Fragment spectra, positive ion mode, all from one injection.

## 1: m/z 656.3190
656.3193 / 100 C28H46N7O11+ precursor; 570.2913 / 14; 569.2880 / 53 C25H41N6O9+ loss of C3H5NO2; 525.2687 / 14; 524.2671 / 40; 496.2705 / 11; 473.2405 / 8; 472.2358 / 37; 455.2083 / 6; 437.2357 / 11; 429.1942 / 26; 412.1893 / 12; 411.1843 / 65; 409.2378 / 6; 393.1720 / 8; 383.1896 / 12; 341.2145 / 18; 340.1845 / 24; 324.1531 / 17; 282.1416 / 30; 264.1313 / 6; 246.1423 / 14 C10H20N3O4+; 227.1008 / 41; 199.1065 / 12 C9H15N2O3+; 195.1112 / 7 C10H15N2O2+; 185.0903 / 78; 158.0991 / 9; 157.0954 / 91
Which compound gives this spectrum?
Tentatively CCC(C)C(NC(=O)C(CCC(=O)O)NC(=O)C1CCCN1C(=O)C1CCCN1C(=O)C(N)CO)C(=O)NC(CC(N)=O)C(=O)O or a related isomer (C28H45N7O11, [M+H]+). Elutes at 144 s.
Ranked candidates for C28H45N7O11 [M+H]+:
- CCC(C)C(NC(=O)C(CCC(=O)O)NC(=O)C1CCCN1C(=O)C1CCCN1C(=O)C(N)CO)C(=O)NC(CC(N)=O)C(=O)O 0.28
- none of these 0.72

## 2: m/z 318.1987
316.2129 / 3; 248.1593 / 3; 231.1704 / 3; 231.1277 / 2; 203.1164 / 1; 187.1052 / 4; 161.1257 / 1; 160.1155 / 6; 159.1113 / 100 C7H15N2O2+; 155.1167 / 1; 144.1011 / 2; 136.0725 / 1; 132.1005 / 2; 129.1012 / 7; 128.1055 / 2; 123.1156 / 5 C9H15+; 120.0795 / 5; 115.0393 / 2; 114.0906 / 17 C6H12NO+; 110.0710 / 2; 104.0509 / 2; 102.0903 / 14 C5H12NO+; 87.0549 / 2; 86.0962 / 5 C5H12N+; 84.0807 / 4; 81.0700 / 2; 72.0810 / 11 C4H10N+; 60.0454 / 1
Which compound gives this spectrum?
Ion formula probably C14H28N3O5+. This scan alone may not settle the call. Elutes at 144 s.

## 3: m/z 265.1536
231.1202 / 1; 166.0848 / 3; 149.0118 / 1; 121.0839 / 9; 120.0803 / 100; 117.0728 / 1; 116.0701 / 22 C5H10NO2+; 110.0701 / 2; 104.0566 / 2; 103.0538 / 11 C8H7+; 91.0557 / 2; 86.0955 / 2; 84.0822 / 2; 72.0811 / 7 C4H10N+; 70.0654 / 4 C4H8N+
Identity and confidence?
Likely formula C14H20N2O3 ([M+H]+, ion C14H21N2O3+). Elutes at 133 s.
Ranked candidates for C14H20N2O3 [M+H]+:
- Valylphenylalanine, CC(C)C(N)C(=O)NC(Cc1ccccc1)C(=O)O 0.10
- none of these 0.90

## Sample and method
Sample origin: Mus musculus
Instrument: impact
Method: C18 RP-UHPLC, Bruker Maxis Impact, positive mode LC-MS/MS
Keywords: GNPS, Metabolomics, mus musculus
MassIVE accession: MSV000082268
